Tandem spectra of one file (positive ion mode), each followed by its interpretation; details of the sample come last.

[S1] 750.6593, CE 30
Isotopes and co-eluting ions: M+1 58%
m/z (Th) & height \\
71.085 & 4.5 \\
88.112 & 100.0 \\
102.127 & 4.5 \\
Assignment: Ion formula probably C46H88NO6+. It comes off at 21.8 min.

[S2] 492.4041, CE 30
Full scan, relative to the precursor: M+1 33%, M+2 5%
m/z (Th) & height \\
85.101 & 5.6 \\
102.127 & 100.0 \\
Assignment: Ion formula probably C30H54NO4+. It comes off at 21.8 min.

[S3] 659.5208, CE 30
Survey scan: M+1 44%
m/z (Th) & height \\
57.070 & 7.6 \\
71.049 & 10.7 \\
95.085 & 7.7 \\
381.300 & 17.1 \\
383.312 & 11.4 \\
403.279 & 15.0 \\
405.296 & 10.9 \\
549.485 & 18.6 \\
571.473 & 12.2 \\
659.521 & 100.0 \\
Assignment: Peaks explained: 403.279 C23H40NaO4+, 381.300 C23H41O4+. Ion formula probably C39H72NaO6+. It comes off at 22.0 min.

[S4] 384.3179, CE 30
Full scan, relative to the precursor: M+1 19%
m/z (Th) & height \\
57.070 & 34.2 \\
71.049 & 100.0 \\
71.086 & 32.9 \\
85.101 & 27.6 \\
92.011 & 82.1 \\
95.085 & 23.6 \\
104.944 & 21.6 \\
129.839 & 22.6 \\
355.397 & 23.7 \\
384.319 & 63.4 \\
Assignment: Ion formula probably C23H43O4+. The selected precursor is its M+1 isotope peak. It comes off at 21.9 min.

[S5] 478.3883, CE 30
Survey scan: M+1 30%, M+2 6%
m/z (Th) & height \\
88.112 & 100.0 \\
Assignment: Ion formula probably C29H52NO4+. It comes off at 21.9 min.

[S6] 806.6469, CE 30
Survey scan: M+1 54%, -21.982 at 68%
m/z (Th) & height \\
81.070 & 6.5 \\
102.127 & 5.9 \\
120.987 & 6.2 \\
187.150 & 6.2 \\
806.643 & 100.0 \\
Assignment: The ion is C46H89NNaO8+. Another ion of the same compound would help confirm this. It comes off at 21.7 min.

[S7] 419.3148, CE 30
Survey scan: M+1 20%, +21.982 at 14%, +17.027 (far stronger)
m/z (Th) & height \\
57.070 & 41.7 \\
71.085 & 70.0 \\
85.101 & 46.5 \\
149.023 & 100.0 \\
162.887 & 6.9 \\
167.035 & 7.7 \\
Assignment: Fragments: 149.023 C8H5O3+, 85.101 C6H13+, 71.085 C5H11+. Ion C26H43O4+, likely [M+H]+ of C26H42O4; structure open. It comes off at 21.8 min.
Ranked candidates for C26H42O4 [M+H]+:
- Diisononyl phthalate, CC(C)CCCCCCOC(=O)c1ccccc1C(=O)OCCCCCCC(C)C 0.30
- Bis(3,5,5-trimethylhexyl) phthalate, CC(CCOC(=O)c1ccccc1C(=O)OCCC(C)CC(C)(C)C)CC(C)(C)C 0.05
- bis(2,4-dimethylheptyl) benzene-1,2-dicarboxylate, CCCC(C)CC(C)COC(=O)c1ccccc1C(=O)OCC(C)CC(C)CCC 0.03
- something else 0.62

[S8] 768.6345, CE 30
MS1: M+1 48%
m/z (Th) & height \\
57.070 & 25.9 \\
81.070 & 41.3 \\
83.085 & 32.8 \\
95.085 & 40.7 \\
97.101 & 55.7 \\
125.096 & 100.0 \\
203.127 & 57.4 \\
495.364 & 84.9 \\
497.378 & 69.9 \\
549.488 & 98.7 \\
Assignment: By mass alone: 125.096 C8H13O+, 97.101 C7H13+, 81.070 C6H9+. It comes off at 21.6 min.

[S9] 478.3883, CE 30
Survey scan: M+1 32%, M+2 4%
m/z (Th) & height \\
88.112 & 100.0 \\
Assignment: Ion formula probably C29H52NO4+. It comes off at 21.7 min.

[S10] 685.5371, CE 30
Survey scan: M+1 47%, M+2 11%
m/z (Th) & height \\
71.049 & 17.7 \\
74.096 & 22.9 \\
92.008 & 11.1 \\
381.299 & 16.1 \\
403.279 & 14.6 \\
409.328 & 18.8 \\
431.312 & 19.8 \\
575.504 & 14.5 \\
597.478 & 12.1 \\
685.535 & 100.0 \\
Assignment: Fragments: 431.312 C25H44NaO4+, 409.328 C23H46NaO4+, 381.299 C23H41O4+, 71.049 C4H7O+. Ion formula probably C41H74NaO6+. It comes off at 21.9 min.

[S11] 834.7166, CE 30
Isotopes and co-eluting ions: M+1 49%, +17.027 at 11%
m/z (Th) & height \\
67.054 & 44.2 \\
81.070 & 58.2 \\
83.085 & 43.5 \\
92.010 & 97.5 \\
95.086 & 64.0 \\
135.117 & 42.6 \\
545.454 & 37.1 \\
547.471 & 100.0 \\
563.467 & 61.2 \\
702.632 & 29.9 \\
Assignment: Ion formula probably C51H96NO7+. It comes off at 22.0 min.

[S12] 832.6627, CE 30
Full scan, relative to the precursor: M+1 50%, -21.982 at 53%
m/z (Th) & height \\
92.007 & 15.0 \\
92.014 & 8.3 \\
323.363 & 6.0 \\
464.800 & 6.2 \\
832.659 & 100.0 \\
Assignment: The ion is C48H91NNaO8+. Another ion of the same compound would help confirm this. It comes off at 21.6 min.

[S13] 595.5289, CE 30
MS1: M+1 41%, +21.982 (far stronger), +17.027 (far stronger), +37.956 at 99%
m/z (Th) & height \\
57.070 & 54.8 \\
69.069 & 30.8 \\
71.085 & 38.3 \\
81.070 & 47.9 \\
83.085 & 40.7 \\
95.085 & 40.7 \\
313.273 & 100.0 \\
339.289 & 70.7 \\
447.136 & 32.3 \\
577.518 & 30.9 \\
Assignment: Losses from the precursor: H2O to 577.518. Ion formula probably C37H71O5+. It comes off at 21.6 min.

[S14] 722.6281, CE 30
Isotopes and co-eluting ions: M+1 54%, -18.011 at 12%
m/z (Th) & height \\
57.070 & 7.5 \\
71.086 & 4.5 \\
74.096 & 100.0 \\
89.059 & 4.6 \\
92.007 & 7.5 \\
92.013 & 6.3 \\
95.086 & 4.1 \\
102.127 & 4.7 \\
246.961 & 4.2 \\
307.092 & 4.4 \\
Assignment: Formula candidates: C44H84NO6+, score 0.87. Assuming C44H84NO6+: assigned ions: 71.086 C5H11+, 57.070 C4H9+. It comes off at 21.6 min.

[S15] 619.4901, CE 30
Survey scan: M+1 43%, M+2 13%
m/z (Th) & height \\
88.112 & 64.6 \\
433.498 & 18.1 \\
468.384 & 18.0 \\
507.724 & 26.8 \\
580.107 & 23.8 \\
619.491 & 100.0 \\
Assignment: The ion is C36H68NaO6+. Another ion of the same compound would help confirm this. It comes off at 21.7 min.

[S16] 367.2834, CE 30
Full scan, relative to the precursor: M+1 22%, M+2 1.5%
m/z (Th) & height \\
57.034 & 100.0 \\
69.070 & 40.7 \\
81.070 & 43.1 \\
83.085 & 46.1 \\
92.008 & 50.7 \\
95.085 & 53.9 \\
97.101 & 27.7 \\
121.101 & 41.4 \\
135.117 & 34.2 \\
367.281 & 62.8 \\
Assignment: By mass alone: 95.085 C7H11+, 83.085 C6H11+, 57.034 C3H5O+. It comes off at 21.7 min.

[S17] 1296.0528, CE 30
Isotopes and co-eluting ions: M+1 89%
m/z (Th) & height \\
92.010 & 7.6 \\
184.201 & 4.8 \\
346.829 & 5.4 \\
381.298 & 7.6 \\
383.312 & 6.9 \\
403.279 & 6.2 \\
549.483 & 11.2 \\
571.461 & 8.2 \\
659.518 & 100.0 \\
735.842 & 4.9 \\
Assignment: The ion is C78H144NaO12+. Another ion of the same compound would help confirm this. Much of the strong signal is not assigned to this ion. It comes off at 21.9 min.

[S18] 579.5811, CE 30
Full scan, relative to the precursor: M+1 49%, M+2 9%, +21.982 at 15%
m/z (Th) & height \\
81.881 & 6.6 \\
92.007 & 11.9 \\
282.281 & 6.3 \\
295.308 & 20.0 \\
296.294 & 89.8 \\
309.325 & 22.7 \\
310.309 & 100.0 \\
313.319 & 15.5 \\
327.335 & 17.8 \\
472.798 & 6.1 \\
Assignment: Fragment formulas: 327.335 C20H43N2O+, 310.309 C20H40NO+, 309.325 C20H41N2+, 296.294 C19H38NO+. Likely N-[2-(heptadecanoylamino)ethyl]octadecanamide, CCCCCCCCCCCCCCCCCC(=O)NCCNC(=O)CCCCCCCCCCCCCCCC or a close isomer (C37H74N2O2, [M+H]+). It comes off at 21.7 min.
Ranked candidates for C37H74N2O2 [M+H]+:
- N-[2-(heptadecanoylamino)ethyl]octadecanamide, CCCCCCCCCCCCCCCCCC(=O)NCCNC(=O)CCCCCCCCCCCCCCCC 0.74
- something else 0.26

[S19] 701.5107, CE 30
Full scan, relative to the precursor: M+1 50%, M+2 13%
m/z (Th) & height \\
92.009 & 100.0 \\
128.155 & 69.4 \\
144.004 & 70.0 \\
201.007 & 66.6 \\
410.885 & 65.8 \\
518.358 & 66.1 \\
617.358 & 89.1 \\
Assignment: The ion is C41H74KO6+. Another ion of the same compound would help confirm this. Much of the strong signal is not assigned to this ion. It comes off at 21.8 min.

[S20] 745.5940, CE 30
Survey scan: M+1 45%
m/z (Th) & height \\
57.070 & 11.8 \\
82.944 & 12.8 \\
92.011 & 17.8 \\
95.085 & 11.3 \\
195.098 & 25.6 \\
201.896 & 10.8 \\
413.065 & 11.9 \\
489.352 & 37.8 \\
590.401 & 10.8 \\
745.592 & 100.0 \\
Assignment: Ion formula probably C44H82NaO7+. It comes off at 21.9 min.

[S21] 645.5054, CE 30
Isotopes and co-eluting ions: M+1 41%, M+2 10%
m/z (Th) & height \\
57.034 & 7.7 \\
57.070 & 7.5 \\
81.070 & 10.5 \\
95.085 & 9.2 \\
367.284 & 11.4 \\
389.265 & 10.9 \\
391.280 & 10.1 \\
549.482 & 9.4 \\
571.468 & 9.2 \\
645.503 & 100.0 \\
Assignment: Assigned ions: 389.265 C22H38NaO4+, 367.284 C22H39O4+. Ion formula probably C38H70NaO6+. It comes off at 21.6 min.

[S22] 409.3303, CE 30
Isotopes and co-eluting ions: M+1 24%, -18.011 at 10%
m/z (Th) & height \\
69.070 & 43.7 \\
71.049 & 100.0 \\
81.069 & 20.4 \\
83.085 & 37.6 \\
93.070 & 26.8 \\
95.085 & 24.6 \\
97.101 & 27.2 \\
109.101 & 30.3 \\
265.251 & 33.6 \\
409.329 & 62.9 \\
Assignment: Fragment formulas: 71.049 C4H7O+, 69.070 C5H9+. Ion formula probably C25H45O4+. May be an in-source fragment. It comes off at 21.9 min.

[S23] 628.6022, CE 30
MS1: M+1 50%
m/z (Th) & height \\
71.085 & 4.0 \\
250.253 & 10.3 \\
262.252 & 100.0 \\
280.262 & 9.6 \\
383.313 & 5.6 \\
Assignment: Peaks explained: 262.252 C18H32N+, 250.253 C17H32N+, 71.085 C5H11+. Tentatively the lipid Cer 42:3;O2 (C42H79NO3, [M+H-H2O]+). It comes off at 21.7 min.

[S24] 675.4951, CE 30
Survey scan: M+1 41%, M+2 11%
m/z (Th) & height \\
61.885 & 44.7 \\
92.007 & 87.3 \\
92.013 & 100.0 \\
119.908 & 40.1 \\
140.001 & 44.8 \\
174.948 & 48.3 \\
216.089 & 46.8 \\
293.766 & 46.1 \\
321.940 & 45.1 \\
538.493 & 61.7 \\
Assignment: The ion is C39H72KO6+. Another ion of the same compound would help confirm this. Much of the strong signal is not assigned to this ion. It comes off at 21.9 min.

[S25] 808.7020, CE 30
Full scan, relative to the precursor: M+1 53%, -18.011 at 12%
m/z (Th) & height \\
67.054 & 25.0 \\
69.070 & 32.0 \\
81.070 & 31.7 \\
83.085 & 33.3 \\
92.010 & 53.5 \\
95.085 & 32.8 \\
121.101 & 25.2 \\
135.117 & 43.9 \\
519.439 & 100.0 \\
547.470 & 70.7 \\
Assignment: By mass alone: 135.117 C10H15+, 95.085 C7H11+, 83.085 C6H11+. It comes off at 21.8 min.

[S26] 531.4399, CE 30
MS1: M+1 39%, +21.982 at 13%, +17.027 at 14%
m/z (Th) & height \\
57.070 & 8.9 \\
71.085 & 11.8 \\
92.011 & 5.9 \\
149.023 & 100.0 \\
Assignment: Ion formula probably C34H59O4+. A better scan would help confirm this. It comes off at 21.7 min.

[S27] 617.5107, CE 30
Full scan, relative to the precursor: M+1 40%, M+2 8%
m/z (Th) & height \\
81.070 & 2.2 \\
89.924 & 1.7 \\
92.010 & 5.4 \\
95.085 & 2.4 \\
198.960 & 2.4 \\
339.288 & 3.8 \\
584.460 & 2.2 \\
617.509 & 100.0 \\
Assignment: Ion formula probably C37H70NaO5+. It comes off at 21.6 min.

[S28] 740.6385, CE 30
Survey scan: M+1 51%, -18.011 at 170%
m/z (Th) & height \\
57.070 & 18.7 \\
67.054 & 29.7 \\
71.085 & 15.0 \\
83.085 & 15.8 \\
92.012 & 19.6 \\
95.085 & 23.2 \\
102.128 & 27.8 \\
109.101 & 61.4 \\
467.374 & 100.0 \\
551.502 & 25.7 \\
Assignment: Assigned ions: 551.502 C35H67O4+, 109.101 C8H13+, 95.085 C7H11+, 67.054 C5H7+. The ion is C44H86NO7+. Likely class: Glycerolipids. It comes off at 21.9 min.

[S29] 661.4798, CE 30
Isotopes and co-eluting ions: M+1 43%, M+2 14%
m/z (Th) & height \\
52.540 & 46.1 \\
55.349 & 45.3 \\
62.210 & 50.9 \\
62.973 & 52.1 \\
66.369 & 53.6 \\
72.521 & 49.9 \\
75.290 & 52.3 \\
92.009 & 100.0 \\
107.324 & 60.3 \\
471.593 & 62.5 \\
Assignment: The ion is C38H70KO6+. Another ion of the same compound would help confirm this. Much of the strong signal is not assigned to this ion. It comes off at 21.7 min.

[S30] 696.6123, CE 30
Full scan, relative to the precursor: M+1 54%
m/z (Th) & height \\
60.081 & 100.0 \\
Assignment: Ion formula probably C42H82NO6+. A better scan would help confirm this. It comes off at 21.9 min.

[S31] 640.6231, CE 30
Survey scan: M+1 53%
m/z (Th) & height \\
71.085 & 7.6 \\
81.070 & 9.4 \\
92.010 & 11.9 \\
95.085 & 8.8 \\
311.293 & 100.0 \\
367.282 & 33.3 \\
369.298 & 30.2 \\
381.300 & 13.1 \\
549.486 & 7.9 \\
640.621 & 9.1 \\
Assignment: Assigned ions: 311.293 C20H39O2+, 95.085 C7H11+, 81.070 C6H9+. Ion formula probably C40H82NO4+. It comes off at 21.8 min.

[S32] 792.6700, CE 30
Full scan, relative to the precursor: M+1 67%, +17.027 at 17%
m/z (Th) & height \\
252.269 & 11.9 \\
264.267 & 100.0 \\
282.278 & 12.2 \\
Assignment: Fragment formulas: 282.278 C18H36NO+, 264.267 C18H34N+. Probably HexCer 42:2;O2, C48H91NO8, as [M+H-H2O]+. It comes off at 21.6 min.

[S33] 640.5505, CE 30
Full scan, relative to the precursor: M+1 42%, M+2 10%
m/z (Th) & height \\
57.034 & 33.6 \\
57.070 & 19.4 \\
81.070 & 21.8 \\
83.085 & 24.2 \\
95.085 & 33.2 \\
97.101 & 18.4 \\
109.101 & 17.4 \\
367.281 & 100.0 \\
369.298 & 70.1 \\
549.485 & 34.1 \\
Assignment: Losses from the precursor: C3H9NO2 to 549.485. Fragment formulas: 549.485 C35H65O4+, 369.298 C22H41O4+, 95.085 C7H11+, 57.034 C3H5O+. The ion is C38H74NO6+. It comes off at 21.7 min.

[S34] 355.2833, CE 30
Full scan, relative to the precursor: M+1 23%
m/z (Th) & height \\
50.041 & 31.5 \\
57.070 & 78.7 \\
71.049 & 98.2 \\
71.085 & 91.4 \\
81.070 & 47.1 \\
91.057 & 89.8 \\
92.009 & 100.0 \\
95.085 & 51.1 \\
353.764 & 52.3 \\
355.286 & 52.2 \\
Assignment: Main product ions: 95.085 C7H11+, 81.070 C6H9+, 71.085 C5H11+, 71.049 C4H7O+, 57.070 C4H9+. Ion formula probably C21H39O4+. May be an in-source fragment. It comes off at 22.0 min.

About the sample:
Organism or sample type: Mus musculus
MS platform: Thermo Q Exactive Orbitrap
Time: 96 h
Genotype: wild type
Treatment: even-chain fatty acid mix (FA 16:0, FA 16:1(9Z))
Strain: 3T3-L1
Dose: 100 uM
Material: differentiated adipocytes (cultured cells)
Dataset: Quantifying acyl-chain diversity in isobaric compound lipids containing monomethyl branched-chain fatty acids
